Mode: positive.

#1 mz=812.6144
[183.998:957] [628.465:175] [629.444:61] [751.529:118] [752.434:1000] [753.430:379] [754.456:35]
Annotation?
Composition C46H87NO8P+; not identified further. This scan alone may not settle the call. Some main peaks are unassigned, so the spectrum may be mixed. Elutes at 1314 s.

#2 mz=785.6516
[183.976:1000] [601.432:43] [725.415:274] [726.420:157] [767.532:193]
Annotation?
Ion formula probably C45H90N2O6P+. This scan alone may not settle the call. Elutes at 1316 s.

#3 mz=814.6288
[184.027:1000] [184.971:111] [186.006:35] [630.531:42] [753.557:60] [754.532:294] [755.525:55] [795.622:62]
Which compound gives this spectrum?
Ion formula probably C46H89NO8P+. This scan alone may not settle the call. Elutes at 1325 s.

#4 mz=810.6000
[146.982:823](C2H5NaO4P+) [184.073:122] [467.255:44](C23H41NaO6P+) [605.551:428](C39H73O4+) [627.533:1000] [751.525:689](C41H77NaO8P+) [810.599:384](C44H86NNaO8P+ precursor)
Which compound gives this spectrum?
Ion formula probably C44H86NNaO8P+. This scan alone may not settle the call. Estimated probability 0.78. Elutes at 1327 s.

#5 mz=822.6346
[183.977:1000] [681.544:100](C40H76NO5P+•) [762.523:99] [763.467:273] [792.828:37]
Identity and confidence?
C48H89NO7P+; most likely C48H88NO7P as [M+H]+. No structure assigned. This scan alone may not settle the call. Estimated probability 0.75. Elutes at 1338 s.

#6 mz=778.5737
[387.253:332](C24H35O4+) [392.235:1000](C22H35NO3P+) [420.266:42](C24H39NO3P+) [637.571:35] [760.515:129]
What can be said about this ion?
Composition C45H81NO7P+; not identified further. Likely class: Glycerophospholipids. This scan alone may not settle the call. Estimated probability 0.94. Elutes at 1339 s.

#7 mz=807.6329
[146.982:116](C2H5NaO4P+) [584.577:33] [624.569:1000] [748.562:317](C42H80NNaO6P+)
Annotation?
Tentatively the lipid SM 40:2;O2 (C45H89N2O6P, [M+Na]+). Estimated probability 0.51. Elutes at 1341 s.

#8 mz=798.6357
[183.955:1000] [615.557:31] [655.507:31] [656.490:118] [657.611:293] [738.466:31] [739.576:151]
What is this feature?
Ion formula probably C46H89NO7P+. This scan alone may not settle the call. Estimated probability 0.79. Elutes at 1342 s.

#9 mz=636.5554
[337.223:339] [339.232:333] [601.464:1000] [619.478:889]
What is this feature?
Ion formula probably C39H74NO5+. This scan alone may not settle the call. Some main peaks are unassigned, so the spectrum may be mixed. Elutes at 1344 s.

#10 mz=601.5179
[95.085:180](C7H11+) [109.101:124](C8H13+) [121.101:90](C9H13+) [123.117:82](C9H15+) [135.117:85](C10H15+) [263.237:121](C18H31O+) [265.253:68](C18H33O+) [527.483:92](C36H63O2+) [545.494:139](C36H65O3+) [601.519:1000](C39H69O4+ precursor)
Which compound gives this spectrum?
Ion formula probably C39H69O4+. Estimated probability 0.85. Elutes at 1345 s.

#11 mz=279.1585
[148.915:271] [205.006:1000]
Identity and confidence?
Ion formula probably C16H23O4+. Some main peaks are unassigned, so the spectrum may be mixed. Elutes at 1346 s.

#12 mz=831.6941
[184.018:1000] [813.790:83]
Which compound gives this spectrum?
Ion formula probably C47H96N2O7P+. This scan alone may not settle the call. Elutes at 1352 s.

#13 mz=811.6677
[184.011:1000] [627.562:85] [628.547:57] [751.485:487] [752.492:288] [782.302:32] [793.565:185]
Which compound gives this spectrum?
Ion formula probably C47H92N2O6P+. This scan alone may not settle the call. Elutes at 1355 s.

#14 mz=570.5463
[95.085:214](C7H11+) [97.101:58](C7H13+) [109.101:147](C8H13+) [121.101:102](C9H13+) [123.117:80](C9H15+) [135.117:107](C10H15+) [225.221:143](C15H29O+) [254.286:70] [272.296:142] [570.547:1000](C35H72NO4+ precursor)
Best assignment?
Ion formula probably C35H72NO4+. This scan alone may not settle the call. Estimated probability 0.72. Elutes at 1359 s.

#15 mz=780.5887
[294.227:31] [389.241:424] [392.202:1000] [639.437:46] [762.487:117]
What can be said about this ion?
Ion formula probably C45H83NO7P+. Elutes at 1360 s.

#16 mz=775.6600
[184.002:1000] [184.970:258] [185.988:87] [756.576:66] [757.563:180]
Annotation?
Ion formula probably C44H90N2O6P+. The selected precursor is its M+2 isotope peak. Elutes at 1361 s.

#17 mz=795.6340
[146.982:148](C2H5NaO4P+) [572.577:30] [612.570:1000] [613.575:51] [736.562:361](C41H80NNaO6P+)
Identity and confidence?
C44H89N2NaO6P+; most likely C44H89N2O6P as [M+Na]+. No structure assigned. Likely class: Sphingolipids. Estimated probability 0.78. Elutes at 1361 s.

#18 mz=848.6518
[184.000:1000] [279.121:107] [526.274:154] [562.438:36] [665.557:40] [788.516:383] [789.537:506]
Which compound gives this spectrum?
Composition C50H91NO7P+; not identified further. This scan alone may not settle the call. Elutes at 1363 s.

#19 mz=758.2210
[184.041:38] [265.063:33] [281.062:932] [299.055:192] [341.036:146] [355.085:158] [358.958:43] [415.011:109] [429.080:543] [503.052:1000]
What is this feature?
Reads as siloxane background ion. This scan alone may not settle the call. Estimated probability 0.93. Elutes at 1365 s.

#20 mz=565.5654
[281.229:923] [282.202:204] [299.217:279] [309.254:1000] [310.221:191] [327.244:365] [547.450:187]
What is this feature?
Composition C36H73N2O2+; not identified further. This scan alone may not settle the call. Elutes at 1368 s.

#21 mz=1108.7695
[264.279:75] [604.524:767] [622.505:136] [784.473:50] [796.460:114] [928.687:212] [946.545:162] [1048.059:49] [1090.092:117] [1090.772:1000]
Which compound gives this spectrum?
Ion formula probably C58H110NO18+. Elutes at 1368 s.

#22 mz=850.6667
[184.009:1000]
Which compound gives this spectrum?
Ion formula probably C50H93NO7P+. This scan alone may not settle the call. Some main peaks are unassigned, so the spectrum may be mixed. Elutes at 1372 s.

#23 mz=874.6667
[184.015:405] [526.315:126] [588.428:36] [793.570:32] [813.778:95] [814.624:1000](C50H87O6P+•) [815.582:740] [856.671:31]
What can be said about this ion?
Ion formula probably C52H93NO7P+. This scan alone may not settle the call. Estimated probability 0.82. Elutes at 1373 s.

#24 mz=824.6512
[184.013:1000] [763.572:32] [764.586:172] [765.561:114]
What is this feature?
Ion formula probably C48H91NO7P+. This scan alone may not settle the call. Estimated probability 0.82. Elutes at 1375 s.

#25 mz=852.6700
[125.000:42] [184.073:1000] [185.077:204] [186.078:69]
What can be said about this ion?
Likely the lipid PC O-42:5 (C50H92NO7P, [M+H]+). The selected precursor is its M+2 isotope peak. Estimated probability 0.73. Elutes at 1375 s.

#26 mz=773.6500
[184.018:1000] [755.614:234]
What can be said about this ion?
Ion formula probably C44H90N2O6P+. This scan alone may not settle the call. Elutes at 1378 s.

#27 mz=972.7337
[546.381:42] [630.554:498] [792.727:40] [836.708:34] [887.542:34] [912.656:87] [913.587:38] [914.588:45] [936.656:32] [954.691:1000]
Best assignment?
Ion formula probably C54H102NO13+. This scan alone may not settle the call. Elutes at 1380 s.

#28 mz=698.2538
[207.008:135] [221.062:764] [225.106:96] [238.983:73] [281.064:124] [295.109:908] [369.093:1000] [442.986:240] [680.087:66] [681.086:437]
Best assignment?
Reads as siloxane background ion. This scan alone may not settle the call. Estimated probability 0.93. Elutes at 1382 s.

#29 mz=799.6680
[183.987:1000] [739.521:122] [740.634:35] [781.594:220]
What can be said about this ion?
Composition C46H92N2O6P+; not identified further. This scan alone may not settle the call. Elutes at 1384 s.

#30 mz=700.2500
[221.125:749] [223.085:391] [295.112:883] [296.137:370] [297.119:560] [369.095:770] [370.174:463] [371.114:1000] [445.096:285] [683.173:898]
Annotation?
Reads as siloxane background ion. This scan alone may not settle the call. Estimated probability 0.93. Elutes at 1385 s.

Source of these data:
Organism: Homo sapiens
Instrument: LTQ Velos ETD
Run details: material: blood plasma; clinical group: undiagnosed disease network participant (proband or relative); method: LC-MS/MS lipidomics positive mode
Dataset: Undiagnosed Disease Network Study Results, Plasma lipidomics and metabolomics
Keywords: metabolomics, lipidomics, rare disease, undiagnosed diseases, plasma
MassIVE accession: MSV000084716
